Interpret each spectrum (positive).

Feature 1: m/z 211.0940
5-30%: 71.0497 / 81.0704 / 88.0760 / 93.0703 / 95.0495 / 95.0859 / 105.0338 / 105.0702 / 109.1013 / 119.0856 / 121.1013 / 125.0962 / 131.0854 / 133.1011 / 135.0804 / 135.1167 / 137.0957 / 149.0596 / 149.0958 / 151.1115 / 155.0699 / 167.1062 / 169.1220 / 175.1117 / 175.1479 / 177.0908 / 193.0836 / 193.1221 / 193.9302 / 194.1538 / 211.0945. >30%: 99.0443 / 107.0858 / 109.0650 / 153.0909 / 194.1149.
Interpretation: Likely formula C9H16O4 ([M+Na]+, ion C9H16NaO4+). (p = 0.74). Elutes at 2.5 min.
Peaks:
71.0497 = C4H7O+
81.0704 = C6H9+
93.0703 = C7H9+
95.0495 = C6H7O+
95.0859 = C7H11+
99.0443 = C5H7O2+
105.0338 = C7H5O+
105.0702 = C8H9+
107.0858 = C8H11+
109.0650 = C7H9O+
109.1013 = C8H13+
119.0856 = C9H11+
125.0962 = C8H13O+
135.0804 = C9H11O+
137.0957 = C9H13O+
153.0909 = C9H13O2+
155.0699 = C8H11O3+
193.0836 = C9H14NaO3+
211.0945 = C9H16NaO4+ (precursor)
Structure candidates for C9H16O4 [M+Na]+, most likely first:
Azelaic acid, O=C(O)CCCCCCCC(=O)O: 8%
1,5-dimethyl-8-oxabicyclo[3.2.1]octane-3,6,7-triol, CC12CC(O)CC(C)(O1)C(O)C2O: 5%
something else: 87%

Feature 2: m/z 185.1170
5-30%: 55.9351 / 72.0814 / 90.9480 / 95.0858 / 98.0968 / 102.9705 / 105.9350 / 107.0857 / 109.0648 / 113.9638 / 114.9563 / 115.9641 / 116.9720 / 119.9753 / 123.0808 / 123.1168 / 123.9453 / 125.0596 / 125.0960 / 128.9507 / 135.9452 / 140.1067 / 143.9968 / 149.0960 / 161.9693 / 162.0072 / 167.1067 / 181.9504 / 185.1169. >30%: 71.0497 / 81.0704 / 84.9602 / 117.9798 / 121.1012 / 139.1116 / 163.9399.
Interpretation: Likely formula C10H16O3 ([M+H]+, ion C10H17O3+). Much of the strong signal is not assigned to this ion. Elutes at 2.5 min.

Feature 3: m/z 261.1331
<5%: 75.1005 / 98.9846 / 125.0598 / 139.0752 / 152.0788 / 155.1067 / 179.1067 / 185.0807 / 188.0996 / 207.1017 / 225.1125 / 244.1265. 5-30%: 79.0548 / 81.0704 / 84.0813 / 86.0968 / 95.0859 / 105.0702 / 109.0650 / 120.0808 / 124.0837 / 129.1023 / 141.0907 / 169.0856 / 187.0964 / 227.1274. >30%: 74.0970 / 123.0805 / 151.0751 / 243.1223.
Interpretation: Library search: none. No formula scored well. Mass differences fit H2O to 243.1223, C6H12O6 to 81.0704. By mass alone: 141.0907 C8H13O2+, 129.1023 C6H13N2O+, 123.0805 C8H11O+, 120.0808 C8H10N+, 109.0650 C7H9O+, 95.0859 C7H11+, 86.0968 C5H12N+, 84.0813 C5H10N+, 81.0704 C6H9+, 79.0548 C6H7+, 74.0970 C4H12N+. Elutes at 2.4 min.

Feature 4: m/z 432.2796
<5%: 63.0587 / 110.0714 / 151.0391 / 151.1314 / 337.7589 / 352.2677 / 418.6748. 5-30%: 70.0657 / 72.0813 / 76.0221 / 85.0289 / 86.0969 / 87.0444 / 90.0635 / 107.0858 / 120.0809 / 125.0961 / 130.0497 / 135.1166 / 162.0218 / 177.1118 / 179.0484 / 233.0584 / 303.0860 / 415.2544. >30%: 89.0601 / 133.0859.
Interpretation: Tentatively Nonaethylene glycol, OCCOCCOCCOCCOCCOCCOCCOCCOCCO (C18H38O10, [M+NH4]+). (p = 0.67). Elutes at 2.5 min.
Peaks:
85.0289 = C4H5O2+
87.0444 = C4H7O2+
89.0601 = C4H9O2+
107.0858 = C8H11+
125.0961 = C8H13O+
133.0859 = C6H13O3+
135.1166 = C10H15+
151.0391 = C8H7O3+
177.1118 = C8H17O4+
415.2544 = C18H39O10+
Structure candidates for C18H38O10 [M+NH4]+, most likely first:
Nonaethylene glycol, OCCOCCOCCOCCOCCOCCOCCOCCOCCO: 67%
something else: 33%

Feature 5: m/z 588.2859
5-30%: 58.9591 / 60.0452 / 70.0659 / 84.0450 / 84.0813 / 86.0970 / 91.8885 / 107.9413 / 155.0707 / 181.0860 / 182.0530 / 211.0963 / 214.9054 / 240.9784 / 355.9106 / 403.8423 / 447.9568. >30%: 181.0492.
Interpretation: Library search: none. No formula scored well. By mass alone: 155.0707 C8H11O3+, 86.0970 C5H12N+, 84.0813 C5H10N+. Elutes at 2.5 min.

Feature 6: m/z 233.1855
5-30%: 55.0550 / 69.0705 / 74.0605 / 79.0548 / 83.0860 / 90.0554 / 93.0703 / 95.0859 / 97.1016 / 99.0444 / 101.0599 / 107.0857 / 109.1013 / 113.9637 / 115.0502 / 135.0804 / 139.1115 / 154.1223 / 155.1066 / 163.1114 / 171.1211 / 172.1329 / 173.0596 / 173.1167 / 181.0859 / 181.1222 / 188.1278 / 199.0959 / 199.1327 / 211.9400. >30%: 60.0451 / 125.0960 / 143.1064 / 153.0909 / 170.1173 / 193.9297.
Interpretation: Tentative composition C11H25N2O3+. (p = 0.70). Elutes at 2.5 min.
Peaks:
55.0550 = C4H7+
60.0451 = C2H6NO+
69.0705 = C5H9+
74.0605 = C3H8NO+
79.0548 = C6H7+
83.0860 = C6H11+
90.0554 = C3H8NO2+
93.0703 = C7H9+
95.0859 = C7H11+
97.1016 = C7H13+
99.0444 = C5H7O2+
101.0599 = C5H9O2+
107.0857 = C8H11+
109.1013 = C8H13+
115.0502 = C4H7N2O2+
125.0960 = C8H13O+
139.1115 = C9H15O+
143.1064 = C8H15O2+
154.1223 = C9H16NO+
155.1066 = C9H15O2+
170.1173 = C9H16NO2+
172.1329 = C9H18NO2+
173.1167 = C9H17O3+
188.1278 = C9H18NO3+

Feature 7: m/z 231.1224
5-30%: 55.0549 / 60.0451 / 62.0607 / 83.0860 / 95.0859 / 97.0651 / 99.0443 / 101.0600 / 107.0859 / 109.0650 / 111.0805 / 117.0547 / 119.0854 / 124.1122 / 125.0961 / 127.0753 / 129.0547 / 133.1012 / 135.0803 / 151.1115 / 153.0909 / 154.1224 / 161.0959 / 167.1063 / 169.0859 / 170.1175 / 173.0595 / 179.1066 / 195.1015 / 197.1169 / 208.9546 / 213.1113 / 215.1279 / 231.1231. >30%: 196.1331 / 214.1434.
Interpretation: Ion formula C11H19O5+; adduct and structure open. This scan alone may not settle the call. Much of the strong signal is not assigned to this ion. Elutes at 2.5 min.

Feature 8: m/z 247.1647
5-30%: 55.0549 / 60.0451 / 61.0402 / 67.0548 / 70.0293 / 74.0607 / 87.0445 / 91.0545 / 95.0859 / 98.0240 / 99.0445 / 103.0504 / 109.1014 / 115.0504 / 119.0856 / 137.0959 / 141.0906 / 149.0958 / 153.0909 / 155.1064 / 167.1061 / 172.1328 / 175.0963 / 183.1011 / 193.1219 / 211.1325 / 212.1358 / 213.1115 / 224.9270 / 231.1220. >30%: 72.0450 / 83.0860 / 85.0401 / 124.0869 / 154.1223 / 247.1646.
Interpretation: Tentative composition C11H23N2O4+. This scan alone may not settle the call. (p = 0.86). Elutes at 2.5 min.
Peaks:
55.0549 = C4H7+
60.0451 = C2H6NO+
67.0548 = C5H7+
70.0293 = C3H4NO+
72.0450 = C3H6NO+
74.0607 = C3H8NO+
83.0860 = C6H11+
85.0401 = C3H5N2O+
91.0545 = C7H7+
95.0859 = C7H11+
98.0240 = C4H4NO2+
99.0445 = C5H7O2+
103.0504 = C3H7N2O2+
109.1014 = C8H13+
115.0504 = C4H7N2O2+
119.0856 = C9H11+
137.0959 = C9H13O+
141.0906 = C8H13O2+
149.0958 = C10H13O+
153.0909 = C9H13O2+
154.1223 = C9H16NO+
155.1064 = C9H15O2+
167.1061 = C10H15O2+
172.1328 = C9H18NO2+
175.0963 = C8H15O4+
183.1011 = C10H15O3+
247.1646 = C11H23N2O4+ (precursor)

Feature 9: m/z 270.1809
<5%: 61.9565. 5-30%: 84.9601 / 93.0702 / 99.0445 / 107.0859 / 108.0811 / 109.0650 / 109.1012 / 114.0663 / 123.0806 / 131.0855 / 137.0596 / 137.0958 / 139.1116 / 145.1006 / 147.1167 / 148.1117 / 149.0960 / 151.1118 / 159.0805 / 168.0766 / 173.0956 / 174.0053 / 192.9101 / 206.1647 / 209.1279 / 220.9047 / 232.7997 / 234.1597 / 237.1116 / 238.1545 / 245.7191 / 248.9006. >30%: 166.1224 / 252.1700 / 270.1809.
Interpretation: Likely formula C13H23N3O3 ([M+H]+, ion C13H24N3O3+). This scan alone may not settle the call. (p = 0.89). Elutes at 2.5 min.
Peaks:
93.0702 = C7H9+
99.0445 = C5H7O2+
107.0859 = C8H11+
108.0811 = C7H10N+
109.0650 = C7H9O+
109.1012 = C8H13+
114.0663 = C4H8N3O+
123.0806 = C8H11O+
131.0855 = C10H11+
137.0596 = C8H9O2+
137.0958 = C9H13O+
139.1116 = C9H15O+
145.1006 = C11H13+
147.1167 = C11H15+
148.1117 = C10H14N+
149.0960 = C10H13O+
151.1118 = C10H15O+
159.0805 = C11H11O+
166.1224 = C10H16NO+
168.0766 = C7H10N3O2+
173.0956 = C12H13O+
206.1647 = C12H20N3+
209.1279 = C11H17N2O2+
234.1597 = C13H20N3O+
238.1545 = C12H20N3O2+
270.1809 = C13H24N3O3+ (precursor)

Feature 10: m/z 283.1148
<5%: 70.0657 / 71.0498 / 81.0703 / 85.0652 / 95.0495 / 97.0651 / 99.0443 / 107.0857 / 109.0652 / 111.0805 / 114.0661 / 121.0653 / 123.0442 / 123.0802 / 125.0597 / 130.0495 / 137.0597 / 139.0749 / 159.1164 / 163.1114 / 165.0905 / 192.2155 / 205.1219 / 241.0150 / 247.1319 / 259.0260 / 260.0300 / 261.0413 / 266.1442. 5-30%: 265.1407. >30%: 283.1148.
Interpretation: Tentative composition C12H20NaO6+. Another ion of the same compound would help confirm this. Elutes at 2.4 min.

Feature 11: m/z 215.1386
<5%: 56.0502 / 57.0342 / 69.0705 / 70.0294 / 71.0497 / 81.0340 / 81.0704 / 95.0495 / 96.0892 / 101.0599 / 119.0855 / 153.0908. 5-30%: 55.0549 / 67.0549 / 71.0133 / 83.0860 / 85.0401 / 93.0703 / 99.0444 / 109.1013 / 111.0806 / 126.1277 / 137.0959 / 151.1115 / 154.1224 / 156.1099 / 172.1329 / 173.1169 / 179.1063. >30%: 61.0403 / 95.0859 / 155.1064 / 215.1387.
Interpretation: Tentatively Dethiobiotin, CC1NC(=O)NC1CCCCCC(=O)O (C10H18N2O3, [M+H]+). (p = 0.58). Elutes at 2.5 min.
Peaks:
55.0549 = C4H7+
67.0549 = C5H7+
71.0133 = C3H3O2+
71.0497 = C4H7O+
81.0340 = C5H5O+
83.0860 = C6H11+
85.0401 = C3H5N2O+
93.0703 = C7H9+
95.0495 = C6H7O+
95.0859 = C7H11+
99.0444 = C5H7O2+
101.0599 = C5H9O2+
109.1013 = C8H13+
111.0806 = C7H11O+
119.0855 = C9H11+
126.1277 = C8H16N+
137.0959 = C9H13O+
154.1224 = C9H16NO+
155.1064 = C9H15O2+
172.1329 = C9H18NO2+
173.1169 = C9H17O3+
215.1387 = C10H19N2O3+ (precursor)
Structure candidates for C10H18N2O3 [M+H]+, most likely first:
Dethiobiotin, CC1NC(=O)NC1CCCCCC(=O)O: 58%
something else: 42%

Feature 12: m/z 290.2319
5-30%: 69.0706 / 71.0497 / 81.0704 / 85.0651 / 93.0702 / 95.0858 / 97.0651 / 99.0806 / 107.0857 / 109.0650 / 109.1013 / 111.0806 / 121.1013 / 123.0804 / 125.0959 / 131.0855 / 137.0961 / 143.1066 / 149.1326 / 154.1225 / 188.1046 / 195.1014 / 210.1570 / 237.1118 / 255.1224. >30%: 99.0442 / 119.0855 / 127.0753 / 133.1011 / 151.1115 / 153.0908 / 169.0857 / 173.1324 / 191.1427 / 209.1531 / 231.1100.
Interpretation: Tentative composition C15H32NO4+. (p = 0.74). Elutes at 2.5 min.
Peaks:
69.0706 = C5H9+
71.0497 = C4H7O+
81.0704 = C6H9+
85.0651 = C5H9O+
93.0702 = C7H9+
95.0858 = C7H11+
97.0651 = C6H9O+
99.0442 = C5H7O2+
99.0806 = C6H11O+
107.0857 = C8H11+
109.0650 = C7H9O+
109.1013 = C8H13+
111.0806 = C7H11O+
119.0855 = C9H11+
121.1013 = C9H13+
123.0804 = C8H11O+
125.0959 = C8H13O+
127.0753 = C7H11O2+
131.0855 = C10H11+
133.1011 = C10H13+
137.0961 = C9H13O+
143.1066 = C8H15O2+
149.1326 = C11H17+
151.1115 = C10H15O+
153.0908 = C9H13O2+
154.1225 = C9H16NO+
173.1324 = C13H17+
191.1427 = C13H19O+
209.1531 = C13H21O2+

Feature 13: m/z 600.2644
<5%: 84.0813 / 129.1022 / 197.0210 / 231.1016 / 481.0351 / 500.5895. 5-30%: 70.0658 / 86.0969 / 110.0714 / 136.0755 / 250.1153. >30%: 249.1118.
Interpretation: Tentative composition C28H42NO13+. The call may need more than this one scan. (p = 0.58). Elutes at 2.4 min.
Peaks:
249.1118 = C14H17O4+
Structure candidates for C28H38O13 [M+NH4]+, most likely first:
Lyoniresinol 9'-glucoside, COc1cc(C2c3c(cc(OC)c(O)c3OC)CC(CO)C2COC2OC(CO)C(O)C(O)C2O)cc(OC)c1O: 30%
Lyoniresinol 9-glucoside, COc1cc(C2c3c(cc(OC)c(O)c3OC)CC(COC3OC(CO)C(O)C(O)C3O)C2CO)cc(OC)c1O: 3%
something else: 67%

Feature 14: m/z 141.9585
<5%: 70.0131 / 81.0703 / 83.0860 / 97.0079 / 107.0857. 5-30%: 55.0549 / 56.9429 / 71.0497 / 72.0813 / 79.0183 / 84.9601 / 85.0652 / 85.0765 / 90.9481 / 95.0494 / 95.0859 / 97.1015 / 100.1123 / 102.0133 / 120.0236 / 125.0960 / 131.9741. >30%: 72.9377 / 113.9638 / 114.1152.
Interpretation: Reads as inorganic or metal-containing ion. (p = 0.80). Elutes at 2.5 min.

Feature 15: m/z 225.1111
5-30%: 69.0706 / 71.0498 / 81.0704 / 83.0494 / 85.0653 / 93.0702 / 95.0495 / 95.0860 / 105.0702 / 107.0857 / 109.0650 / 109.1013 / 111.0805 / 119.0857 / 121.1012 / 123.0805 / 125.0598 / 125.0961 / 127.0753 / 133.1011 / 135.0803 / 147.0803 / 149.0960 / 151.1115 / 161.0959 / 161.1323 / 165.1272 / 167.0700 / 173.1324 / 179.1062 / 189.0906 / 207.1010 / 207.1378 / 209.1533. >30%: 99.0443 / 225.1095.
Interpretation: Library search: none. No formula scored well. Mass differences fit H2O to 207.1010, CH2O2 to 179.1062, C2H2O3 to 151.1115, C5H8O4 to 93.0702. By mass alone: 165.1272 C11H17O+, 161.0959 C11H13O+, 151.1115 C10H15O+, 149.0960 C10H13O+, 147.0803 C10H11O+, 135.0803 C9H11O+, 133.1011 C10H13+, 127.0753 C7H11O2+, 125.0961 C8H13O+, 125.0598 C7H9O2+, 123.0805 C8H11O+, 121.1012 C9H13+, 119.0857 C9H11+, 111.0805 C7H11O+, 109.1013 C8H13+, 109.0650 C7H9O+, 107.0857 C8H11+, 105.0702 C8H9+, 99.0443 C5H7O2+, 95.0860 C7H11+, 95.0495 C6H7O+, 93.0702 C7H9+, 85.0653 C5H9O+, 83.0494 C5H7O+, 81.0704 C6H9+. Elutes at 2.5 min.

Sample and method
Organism or sample type: Homo sapiens
Instrument: Q Exactive
Study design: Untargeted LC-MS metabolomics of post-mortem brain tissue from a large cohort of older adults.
Material: brain tissue
Project: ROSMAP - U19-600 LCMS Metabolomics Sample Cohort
Tags: brain
MassIVE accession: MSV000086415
